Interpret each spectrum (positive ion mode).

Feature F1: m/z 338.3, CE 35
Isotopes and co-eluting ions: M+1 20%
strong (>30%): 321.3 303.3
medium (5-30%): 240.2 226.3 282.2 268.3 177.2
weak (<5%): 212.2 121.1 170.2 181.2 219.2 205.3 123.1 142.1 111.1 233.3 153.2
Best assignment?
The ion is C22H44NO+. A better scan would help confirm this. RT = 2444 s

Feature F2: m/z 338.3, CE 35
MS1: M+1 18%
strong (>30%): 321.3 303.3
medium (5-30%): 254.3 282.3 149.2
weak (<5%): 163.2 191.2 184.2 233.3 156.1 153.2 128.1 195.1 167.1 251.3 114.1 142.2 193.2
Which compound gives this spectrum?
The ion is C22H44NO+. A better scan would help confirm this. RT = 2443 s

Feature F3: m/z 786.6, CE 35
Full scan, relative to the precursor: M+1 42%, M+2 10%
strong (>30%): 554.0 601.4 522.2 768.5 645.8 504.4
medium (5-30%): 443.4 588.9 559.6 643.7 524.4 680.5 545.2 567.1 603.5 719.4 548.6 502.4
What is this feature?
Tentative composition C44H85NO8P+. RT = 2414 s

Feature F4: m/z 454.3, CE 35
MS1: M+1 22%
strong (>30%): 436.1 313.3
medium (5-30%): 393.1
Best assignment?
Tentative composition C21H45NO7P+. A better scan would help confirm this. RT = 2404 s

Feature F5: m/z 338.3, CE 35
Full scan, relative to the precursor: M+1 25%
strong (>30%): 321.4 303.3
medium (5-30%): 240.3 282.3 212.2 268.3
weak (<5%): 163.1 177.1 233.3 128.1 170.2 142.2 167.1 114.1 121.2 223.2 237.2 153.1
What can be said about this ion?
The ion is C22H44NO+. A better scan would help confirm this. RT = 2446 s

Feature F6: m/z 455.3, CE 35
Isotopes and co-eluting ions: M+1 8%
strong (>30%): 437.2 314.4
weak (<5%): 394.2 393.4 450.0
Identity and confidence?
Tentative composition C21H45NO7P+. What was isolated is the M+1 isotope of that ion. RT = 2398 s

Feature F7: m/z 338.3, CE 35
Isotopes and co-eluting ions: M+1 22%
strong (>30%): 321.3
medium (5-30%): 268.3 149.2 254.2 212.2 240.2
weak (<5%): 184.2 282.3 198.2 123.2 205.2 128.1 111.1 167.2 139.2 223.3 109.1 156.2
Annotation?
The ion is C22H44NO+. A better scan would help confirm this. RT = 2434 s

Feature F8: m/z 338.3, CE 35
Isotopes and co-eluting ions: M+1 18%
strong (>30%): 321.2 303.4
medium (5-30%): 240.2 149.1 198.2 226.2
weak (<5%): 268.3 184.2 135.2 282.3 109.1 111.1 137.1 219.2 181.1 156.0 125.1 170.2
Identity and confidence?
The ion is C22H44NO+. A better scan would help confirm this. RT = 2428 s

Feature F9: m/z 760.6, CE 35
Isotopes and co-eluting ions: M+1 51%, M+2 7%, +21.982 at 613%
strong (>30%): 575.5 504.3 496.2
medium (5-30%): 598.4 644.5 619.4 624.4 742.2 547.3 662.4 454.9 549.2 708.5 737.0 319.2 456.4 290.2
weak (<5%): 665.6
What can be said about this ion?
Tentatively the lipid PE 37:1 (C42H82NO8P, [M+H]+). A better scan would help confirm this. (p = 0.69). RT = 2390 s

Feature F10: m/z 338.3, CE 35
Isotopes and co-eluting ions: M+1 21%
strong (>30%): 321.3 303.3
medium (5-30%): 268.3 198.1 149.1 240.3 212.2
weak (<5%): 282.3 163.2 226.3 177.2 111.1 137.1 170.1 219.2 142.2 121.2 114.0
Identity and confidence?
The ion is C22H44NO+. A better scan would help confirm this. RT = 2437 s

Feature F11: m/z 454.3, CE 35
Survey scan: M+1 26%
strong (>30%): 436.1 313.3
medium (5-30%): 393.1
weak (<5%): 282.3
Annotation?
Tentative composition C21H45NO7P+. A better scan would help confirm this. RT = 2395 s

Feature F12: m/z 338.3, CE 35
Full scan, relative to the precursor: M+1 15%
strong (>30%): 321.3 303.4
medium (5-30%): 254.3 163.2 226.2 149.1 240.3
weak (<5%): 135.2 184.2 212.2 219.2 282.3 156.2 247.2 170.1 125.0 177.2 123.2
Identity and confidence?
The ion is C22H44NO+. A better scan would help confirm this. RT = 2441 s

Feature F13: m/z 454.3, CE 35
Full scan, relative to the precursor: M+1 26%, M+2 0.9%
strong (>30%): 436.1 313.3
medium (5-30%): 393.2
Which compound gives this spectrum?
Tentative composition C21H45NO7P+. A better scan would help confirm this. RT = 2399 s

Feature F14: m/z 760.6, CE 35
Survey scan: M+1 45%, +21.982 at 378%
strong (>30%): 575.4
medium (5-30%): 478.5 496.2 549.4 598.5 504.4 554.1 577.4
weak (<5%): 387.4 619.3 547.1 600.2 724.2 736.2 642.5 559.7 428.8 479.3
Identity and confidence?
Tentatively the lipid PC 34:1 (C42H83NO8P, [M]+). A better scan would help confirm this. (p = 0.61). RT = 2440 s

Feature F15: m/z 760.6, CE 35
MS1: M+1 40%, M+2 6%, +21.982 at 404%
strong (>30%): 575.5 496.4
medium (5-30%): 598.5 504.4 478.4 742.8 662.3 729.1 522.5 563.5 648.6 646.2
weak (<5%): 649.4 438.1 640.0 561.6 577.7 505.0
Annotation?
Tentative composition C42H83NO8P+. A better scan would help confirm this. RT = 2442 s

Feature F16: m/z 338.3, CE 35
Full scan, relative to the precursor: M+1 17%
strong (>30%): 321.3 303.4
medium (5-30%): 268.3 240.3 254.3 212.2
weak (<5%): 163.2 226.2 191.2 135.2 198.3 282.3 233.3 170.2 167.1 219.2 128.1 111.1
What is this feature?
The ion is C22H44NO+. A better scan would help confirm this. RT = 2427 s

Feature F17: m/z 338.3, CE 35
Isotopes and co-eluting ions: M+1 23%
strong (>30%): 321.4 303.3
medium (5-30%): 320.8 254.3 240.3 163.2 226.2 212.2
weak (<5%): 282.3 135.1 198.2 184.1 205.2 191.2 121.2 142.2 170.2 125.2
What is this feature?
The ion is C22H44NO+. A better scan would help confirm this. RT = 2425 s

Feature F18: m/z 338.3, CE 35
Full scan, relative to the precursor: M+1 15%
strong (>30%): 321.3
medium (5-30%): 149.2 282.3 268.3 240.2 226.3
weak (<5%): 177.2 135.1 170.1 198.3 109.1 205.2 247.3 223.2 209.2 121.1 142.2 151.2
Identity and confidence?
The ion is C22H44NO+. A better scan would help confirm this. RT = 2439 s

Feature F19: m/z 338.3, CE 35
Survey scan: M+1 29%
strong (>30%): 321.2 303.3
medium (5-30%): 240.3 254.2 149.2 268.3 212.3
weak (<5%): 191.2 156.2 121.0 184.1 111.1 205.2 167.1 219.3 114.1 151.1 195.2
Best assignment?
The ion is C22H44NO+. A better scan would help confirm this. RT = 2432 s

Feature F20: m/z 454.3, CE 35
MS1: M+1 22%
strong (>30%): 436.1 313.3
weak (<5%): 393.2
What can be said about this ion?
Tentative composition C21H45NO7P+. A better scan would help confirm this. RT = 2392 s

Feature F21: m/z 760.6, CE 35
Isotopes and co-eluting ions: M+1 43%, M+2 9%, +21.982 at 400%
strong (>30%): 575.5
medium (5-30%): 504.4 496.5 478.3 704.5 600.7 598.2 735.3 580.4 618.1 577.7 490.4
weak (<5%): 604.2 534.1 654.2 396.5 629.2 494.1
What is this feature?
Tentative composition C42H83NO8P+. A better scan would help confirm this. RT = 2444 s

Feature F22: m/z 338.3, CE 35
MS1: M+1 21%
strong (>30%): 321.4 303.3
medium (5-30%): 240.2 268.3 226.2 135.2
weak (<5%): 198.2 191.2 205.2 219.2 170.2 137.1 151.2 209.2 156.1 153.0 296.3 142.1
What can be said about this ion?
The ion is C22H44NO+. A better scan would help confirm this. RT = 2430 s

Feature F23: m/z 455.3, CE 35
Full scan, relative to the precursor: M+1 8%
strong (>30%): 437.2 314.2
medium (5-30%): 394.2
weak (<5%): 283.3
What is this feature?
Tentative composition C21H45NO7P+. What was isolated is the M+1 isotope of that ion. RT = 2400 s

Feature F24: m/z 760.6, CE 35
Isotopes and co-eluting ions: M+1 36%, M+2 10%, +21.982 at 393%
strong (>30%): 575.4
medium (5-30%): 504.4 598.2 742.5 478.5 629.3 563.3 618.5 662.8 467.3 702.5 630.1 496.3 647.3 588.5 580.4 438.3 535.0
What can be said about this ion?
Tentative composition C42H83NO8P+. A better scan would help confirm this. RT = 2446 s

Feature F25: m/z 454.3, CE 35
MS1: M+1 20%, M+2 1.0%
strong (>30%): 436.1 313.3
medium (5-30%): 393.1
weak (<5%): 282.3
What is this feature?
Tentative composition C21H45NO7P+. A better scan would help confirm this. RT = 2400 s

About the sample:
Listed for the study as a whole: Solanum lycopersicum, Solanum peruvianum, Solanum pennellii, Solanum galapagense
MS platform: LTQ-FT (Thermo Fisher Scientific)
Sample: cultivar: Micro-Tom; organism: Solanum lycopersicum; tissue: fruit
Title: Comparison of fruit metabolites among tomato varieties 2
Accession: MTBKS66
